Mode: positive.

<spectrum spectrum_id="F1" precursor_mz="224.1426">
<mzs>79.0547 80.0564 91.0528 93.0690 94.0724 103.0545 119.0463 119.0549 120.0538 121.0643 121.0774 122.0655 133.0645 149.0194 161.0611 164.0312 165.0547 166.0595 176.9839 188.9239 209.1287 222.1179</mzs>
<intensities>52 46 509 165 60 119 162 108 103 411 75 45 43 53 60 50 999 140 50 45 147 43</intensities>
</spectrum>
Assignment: Tentative formulas, best first: C11H18N3O2+, score 0.13. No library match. Observed at 4.3 min.

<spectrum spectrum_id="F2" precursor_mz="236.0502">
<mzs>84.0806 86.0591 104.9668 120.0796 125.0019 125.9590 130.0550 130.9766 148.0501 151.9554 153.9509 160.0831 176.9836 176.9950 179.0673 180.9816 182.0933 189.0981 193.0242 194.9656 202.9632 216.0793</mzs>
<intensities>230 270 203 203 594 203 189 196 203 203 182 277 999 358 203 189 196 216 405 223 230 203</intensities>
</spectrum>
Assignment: Small ions: 86.0591 C4H8NO+, 84.0806 C5H10N+. No confident formula. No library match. Observed at 4.5 min.

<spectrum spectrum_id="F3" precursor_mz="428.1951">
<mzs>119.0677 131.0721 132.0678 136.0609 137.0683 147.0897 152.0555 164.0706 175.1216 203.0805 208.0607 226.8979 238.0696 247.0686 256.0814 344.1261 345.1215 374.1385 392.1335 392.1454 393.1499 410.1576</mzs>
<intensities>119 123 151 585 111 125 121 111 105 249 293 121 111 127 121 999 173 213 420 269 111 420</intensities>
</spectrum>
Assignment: Tentative formulas, best first: C20H30NO9+, score 0.19. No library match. Observed at 4.6 min.

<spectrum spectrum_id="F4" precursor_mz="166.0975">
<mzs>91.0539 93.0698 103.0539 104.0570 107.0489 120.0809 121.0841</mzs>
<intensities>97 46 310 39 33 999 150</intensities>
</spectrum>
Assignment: C8H12N3O+; most likely C8H11N3O as [M+H]+. No structure assigned. Observed at 4.9 min.

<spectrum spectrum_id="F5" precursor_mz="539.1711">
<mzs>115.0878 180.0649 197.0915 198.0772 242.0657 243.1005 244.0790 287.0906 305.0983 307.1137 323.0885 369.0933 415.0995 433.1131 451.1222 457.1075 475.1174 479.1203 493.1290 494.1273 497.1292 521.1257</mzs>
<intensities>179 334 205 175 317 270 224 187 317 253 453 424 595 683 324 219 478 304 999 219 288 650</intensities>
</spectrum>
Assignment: Mass differences fit C2H6O to 493.1290. Small ions: 115.0878 C5H11N2O+. No confident formula. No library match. Observed at 5.4 min.

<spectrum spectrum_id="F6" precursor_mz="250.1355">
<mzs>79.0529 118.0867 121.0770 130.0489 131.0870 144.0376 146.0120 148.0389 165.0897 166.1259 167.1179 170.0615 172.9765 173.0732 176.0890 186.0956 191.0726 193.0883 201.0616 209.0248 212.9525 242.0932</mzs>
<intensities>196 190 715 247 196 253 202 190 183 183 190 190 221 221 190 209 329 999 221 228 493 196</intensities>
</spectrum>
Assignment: Tentative composition C16H16N3+. A better scan would help confirm this. Much of the strong signal is not assigned to this ion. Observed at 5.5 min.

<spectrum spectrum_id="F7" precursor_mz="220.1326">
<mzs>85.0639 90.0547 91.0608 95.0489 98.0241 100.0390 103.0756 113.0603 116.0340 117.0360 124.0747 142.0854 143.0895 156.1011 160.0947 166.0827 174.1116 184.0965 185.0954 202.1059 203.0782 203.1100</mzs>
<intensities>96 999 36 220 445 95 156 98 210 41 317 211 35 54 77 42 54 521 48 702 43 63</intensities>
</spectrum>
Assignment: Mass differences fit C6H6 to 142.0854. Small ions: 90.0547 C3H8NO2+. No confident formula. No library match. Observed at 5.7 min.

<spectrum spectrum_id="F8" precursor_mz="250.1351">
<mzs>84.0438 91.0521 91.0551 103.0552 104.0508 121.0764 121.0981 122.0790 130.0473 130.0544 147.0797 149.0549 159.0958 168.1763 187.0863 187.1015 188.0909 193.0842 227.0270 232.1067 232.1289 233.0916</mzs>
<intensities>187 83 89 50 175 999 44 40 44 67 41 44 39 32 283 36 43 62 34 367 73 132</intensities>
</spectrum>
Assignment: [M+H]+ of C16H15N3; best candidate, uncertain: epinastine, NC1=NCC2c3ccccc3Cc3ccccc3N12. A better scan would help confirm this. Estimated probability 0.52. Observed at 5.7 min.
Ranked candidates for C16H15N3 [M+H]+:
- epinastine, NC1=NCC2c3ccccc3Cc3ccccc3N12, p=52%
- 2-(2-methylphenyl)-1h-indole-6-carboximidamide, Cc1ccccc1-c1cc2ccc(C(=N)N)cc2[nH]1, p=4%
- other, p=44%
Assigned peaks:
- 121.0764 C7H9N2+ loss of C9H7N
- 104.0508 C7H6N+ loss of C9H10N2
- 103.0552 C8H7+ loss of C8H9N3
- 91.0551 C7H7+ loss of C9H9N3
